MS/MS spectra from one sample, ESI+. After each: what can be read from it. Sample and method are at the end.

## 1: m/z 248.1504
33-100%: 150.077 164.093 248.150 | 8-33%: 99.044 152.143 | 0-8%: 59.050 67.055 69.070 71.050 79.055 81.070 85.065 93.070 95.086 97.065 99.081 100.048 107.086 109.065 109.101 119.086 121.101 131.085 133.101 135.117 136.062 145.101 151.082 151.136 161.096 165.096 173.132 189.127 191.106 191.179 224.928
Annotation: Candidate ion formulas, none certain: C12H18N5O+ (score 0.53, explains 73%). Under C12H18N5O+: assigned ions: 164.093 C7H10N5+, 152.143 C10H18N+, 150.077 C6H8N5+. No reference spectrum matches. Retention time: 1.5 min.

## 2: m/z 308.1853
33-100%: 164.093 [C6H14NO4+] | 8-33%: 59.050 [C3H7O+] 74.097 [C4H12N+] 99.044 [C5H7O2+] 108.081 [C7H10N+] 218.067 308.185 [C17H26NO4+ (precursor)] | 0-8%: 58.065 60.045 [C2H6NO+] 70.066 [C4H8N+] 81.070 83.050 85.065 [C5H9O+] 86.060 [C4H8NO+] 95.086 105.070 [C8H9+] 107.085 [C8H11+] 109.065 [C7H9O+] 123.080 [C8H11O+] 126.091 [C7H12NO+] 131.086 133.101 136.063 145.101 149.096 [C10H13O+] 165.095 168.101 [C9H14NO2+] 173.096 [C12H13O+] 173.130 189.127 [C13H17O+] 191.106 231.136 248.163 250.179 292.189 303.318
Annotation: Best ion formula, uncertain: C17H26NO4+. Estimated probability 0.58. Retention time: 1.6 min.

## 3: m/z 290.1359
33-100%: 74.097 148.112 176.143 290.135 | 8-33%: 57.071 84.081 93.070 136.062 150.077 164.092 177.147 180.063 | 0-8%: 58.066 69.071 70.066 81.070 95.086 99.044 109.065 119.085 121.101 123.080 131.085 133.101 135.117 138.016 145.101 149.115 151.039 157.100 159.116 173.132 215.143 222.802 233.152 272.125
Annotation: Fragments with one fitting formula: 150.077 C6H8N5+, 148.112 C10H14N+, 119.085 C9H11+, 95.086 C7H11+, 93.070 C7H9+, 84.081 C5H10N+, 74.097 C4H12N+. Commonly read as 84.081 (lysine or pipecolate immonium), though other structures fit. Formula: undetermined. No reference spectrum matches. Retention time: 1.6 min.

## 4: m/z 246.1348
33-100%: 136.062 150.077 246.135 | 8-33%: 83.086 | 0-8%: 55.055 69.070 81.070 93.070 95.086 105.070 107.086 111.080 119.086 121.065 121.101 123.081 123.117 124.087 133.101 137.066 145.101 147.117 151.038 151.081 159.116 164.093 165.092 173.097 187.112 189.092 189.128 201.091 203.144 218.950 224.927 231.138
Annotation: Candidate ion formulas, none certain: C12H16N5O+ (score 0.89, explains 71%). Under C12H16N5O+: fragment formulas: 150.077 C6H8N5+, 83.086 C6H11+, 55.055 C4H7+. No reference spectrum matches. Retention time: 1.6 min.

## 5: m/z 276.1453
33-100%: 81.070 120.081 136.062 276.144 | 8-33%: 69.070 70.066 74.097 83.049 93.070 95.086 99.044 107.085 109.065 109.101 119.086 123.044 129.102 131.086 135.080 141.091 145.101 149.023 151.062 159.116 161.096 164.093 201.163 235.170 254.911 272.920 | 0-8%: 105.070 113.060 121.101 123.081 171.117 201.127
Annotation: Candidate ion formulas, none certain: C13H18N5O2+ (score 0.76, explains 72%). Top candidate: [M+H]+ of C13H17N5O2. Under C13H18N5O2+: fragment formulas: 164.093 C7H10N5+, 151.062 C6H7N4O+, 141.091 C8H13O2+, 135.080 C9H11O+, 129.102 C6H13N2O+, 123.081 C8H11O+, 123.044 C7H7O2+, 120.081 C8H10N+, 119.086 C9H11+, 113.060 C6H9O2+, 109.101 C8H13+, 109.065 C7H9O+, 107.085 C8H11+, 105.070 C8H9+, 99.044 C5H7O2+, 95.086 C7H11+, 93.070 C7H9+, 83.049 C5H7O+, 81.070 C6H9+, 74.097 C4H12N+, 70.066 C4H8N+, 69.070 C5H9+. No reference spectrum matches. Retention time: 1.6 min.

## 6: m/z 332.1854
33-100%: 74.097 227.143 [C16H19O+] | 8-33%: 57.071 [C4H9+] 136.062 164.093 [C6H14NO4+] | 0-8%: 60.045 75.100 81.071 93.051 93.070 95.050 95.086 97.065 109.065 109.102 119.086 121.101 127.075 133.101 149.097 150.077 157.102 173.133 199.148 [C15H19+] 219.860 219.884 228.146 258.183 273.149
Annotation: Best ion formula, uncertain: C19H26NO4+. Estimated probability 0.82. Retention time: 1.6 min.

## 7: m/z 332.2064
33-100%: 74.097 [C4H12N+] 227.143 | 8-33%: 57.071 [C4H9+] 136.062 164.093 [C6H14NO4+] 228.147 | 0-8%: 55.055 60.045 [C2H6NO+] 71.050 75.100 81.071 83.049 93.071 95.049 95.086 107.086 [C8H11+] 109.101 121.065 133.102 143.085 145.101 150.077 157.101 171.080 171.117 199.113 199.148 213.128 220.767 258.185
Annotation: Best ion formula, uncertain: C16H30NO6+. This ion alone may not settle the call. Estimated probability 0.75. Retention time: 1.7 min.

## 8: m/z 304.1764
33-100%: 136.062 164.093 [C7H10N5+] 304.176 [C15H22N5O2+ (precursor)] | 8-33%: 74.097 [C4H12N+] 109.102 [C8H13+] 111.081 [C7H11O+] 127.112 [C8H15O+] | 0-8%: 57.071 69.071 70.066 [C4H8N+] 79.054 81.070 [C6H9+] 85.065 95.086 97.065 99.045 99.081 107.086 [C8H11+] 108.081 [C7H10N+] 109.065 112.076 119.087 121.101 123.044 123.081 124.076 [C7H10NO+] 137.066 145.102 150.077 165.096 166.085 169.122 [C10H17O2+] 191.178 221.165 [C13H21N2O+ (loss of C2HN3O)] 246.148 286.166 [C15H20N5O+ (loss of H2O)]
Annotation: Best ion formula, uncertain: C15H22N5O2+. Estimated probability 0.58. Retention time: 1.7 min.

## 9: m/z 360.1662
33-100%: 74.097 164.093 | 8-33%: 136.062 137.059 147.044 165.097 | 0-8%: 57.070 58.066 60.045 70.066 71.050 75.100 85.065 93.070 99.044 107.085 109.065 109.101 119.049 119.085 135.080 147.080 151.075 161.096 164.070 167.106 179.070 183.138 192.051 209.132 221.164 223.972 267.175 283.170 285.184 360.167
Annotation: Fragments with one fitting formula: 164.093 C7H10N5+, 85.065 C5H9O+, 74.097 C4H12N+. Candidate ion formulas, none certain: C17H22N5O4+ (score 0.49, explains 79%). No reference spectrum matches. Retention time: 1.7 min.

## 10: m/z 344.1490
33-100%: 74.097 137.060 [C8H9O2+] | 8-33%: 136.062 138.063 166.086 [C9H12NO2+] 253.086 [C16H13O3+ (loss of C3H9NO2)] | 0-8%: 57.071 [C4H9+] 75.100 83.049 89.060 93.070 95.049 95.086 97.065 99.044 107.086 109.065 131.085 133.085 133.101 135.081 147.080 149.096 152.070 161.059 164.093 169.122 178.086 203.106 208.097 221.059 225.091 [C15H13O2+] 254.089 285.112 [C17H17O4+ (loss of C2H5NO)] 286.115 287.201
Annotation: Best ion formula, uncertain: C19H22NO5+. Estimated probability 0.79. Retention time: 1.7 min.

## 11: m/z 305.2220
33-100%: 70.066 [C4H8N+] 108.081 [C7H10N+] 136.062 221.165 [C13H21N2O+ (loss of C5H8O)] 305.222 [C18H29N2O2+ (precursor)] | 8-33%: 60.045 [C2H6NO+] 74.097 [C4H12N+] 81.070 [C6H9+] 82.065 [C5H8N+] 93.070 [C7H9+] 95.086 [C7H11+] 97.065 [C6H9O+] 99.044 [C5H7O2+] 107.085 [C8H11+] 109.065 [C7H9O+] 110.060 [C6H8NO+] 110.097 [C7H12N+] 112.076 [C6H10NO+] 122.096 [C8H12N+] 123.080 [C8H11O+] 124.075 [C7H10NO+] 126.092 [C7H12NO+] 135.080 [C9H11O+] 137.046 140.107 [C8H14NO+] 145.101 162.127 [C11H16N+] 164.093 168.101 [C9H14NO2+] 171.117 189.127 [C13H17O+] 191.105 222.166 231.137 246.184 248.164
Annotation: Best ion formula, uncertain: C18H29N2O2+. Estimated probability 0.77. Retention time: 1.8 min.

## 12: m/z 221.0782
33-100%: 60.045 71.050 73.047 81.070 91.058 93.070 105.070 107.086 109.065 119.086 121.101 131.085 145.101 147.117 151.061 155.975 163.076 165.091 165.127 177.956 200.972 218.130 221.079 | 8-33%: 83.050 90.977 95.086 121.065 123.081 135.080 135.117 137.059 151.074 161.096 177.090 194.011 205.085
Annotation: The ion is C10H14NaO4+. This ion alone may not settle the call. Retention time: 1.8 min.

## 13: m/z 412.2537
33-100%: 74.097 [C4H12N+] | 8-33%: 57.070 [C4H9+] 136.061 | 0-8%: 55.058 75.100 99.044 107.086 154.157 193.072 221.075 221.096 [C16H13O+] 303.335
Annotation: Best ion formula, uncertain: C18H38NO9+. This ion alone may not settle the call. Estimated probability 0.83. Retention time: 1.8 min.

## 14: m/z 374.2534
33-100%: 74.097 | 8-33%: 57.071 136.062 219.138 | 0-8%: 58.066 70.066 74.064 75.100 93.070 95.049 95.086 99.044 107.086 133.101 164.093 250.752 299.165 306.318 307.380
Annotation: Candidate ion formulas, none certain: C19H36NO6+ (score 0.54, explains 42%). Under C19H36NO6+: assigned ions: 74.097 C4H12N+, 57.071 C4H9+. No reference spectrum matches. Retention time: 1.8 min.

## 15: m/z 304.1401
33-100%: 74.097 [C4H12N+] 136.062 304.139 [C14H18N5O3+ (precursor)] | 8-33%: 70.066 [C4H8N+] 81.070 [C6H9+] 109.065 [C7H9O+] 164.093 [C7H10N5+] 219.148 [C11H17N5+•] 286.167 | 0-8%: 60.045 67.055 71.050 [C4H7O+] 93.070 [C7H9+] 95.086 [C7H11+] 97.065 [C6H9O+] 99.045 [C5H7O2+] 105.070 [C8H9+] 107.086 [C8H11+] 109.101 [C8H13+] 113.060 [C6H9O2+] 121.101 123.080 [C8H11O+] 123.117 133.101 135.080 [C9H11O+] 147.080 [C10H11O+] 149.096 [C10H13O+] 151.060 163.075 187.112 219.123 229.120 235.729 246.148 246.183 260.150 [C13H18N5O+ (loss of CO2)]
Annotation: C14H18N5O3+; most likely C14H17N5O3 as [M+H]+. No structure assigned. Estimated probability 0.80. Retention time: 1.8 min.
Structure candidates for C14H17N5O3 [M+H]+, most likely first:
  2-(6-aminopurin-9-yl)-5-pent-4-ynyloxolane-3,4-diol, C#CCCCC1OC(n2cnc3c(N)ncnc32)C(O)C1O: 15%
  none of these: 85%

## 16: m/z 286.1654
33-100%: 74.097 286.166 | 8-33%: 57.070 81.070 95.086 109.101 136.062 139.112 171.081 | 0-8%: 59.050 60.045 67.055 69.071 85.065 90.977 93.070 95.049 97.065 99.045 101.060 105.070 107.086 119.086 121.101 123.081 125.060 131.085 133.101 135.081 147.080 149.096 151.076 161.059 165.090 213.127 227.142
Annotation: Fragments with one fitting formula: 139.112 C9H15O+, 135.081 C9H11O+, 123.081 C8H11O+, 109.101 C8H13+, 107.086 C8H11+, 105.070 C8H9+, 97.065 C6H9O+, 95.086 C7H11+, 81.070 C6H9+. Formula: undetermined. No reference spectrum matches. Retention time: 1.8 min.

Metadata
Source given for the study: environmental samples
MS platform: Q Exactive HF
Study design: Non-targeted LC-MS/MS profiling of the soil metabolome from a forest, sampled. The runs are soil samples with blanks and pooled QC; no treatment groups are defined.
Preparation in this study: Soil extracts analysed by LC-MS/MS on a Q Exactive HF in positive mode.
Material: forest soil
Setting: forest
Method: positive mode LC-MS/MS, Q Exactive HF
Study: Tuebingen Forest Soil Meta-Metabolome
Keywords: Soil, Meta-Metabolome
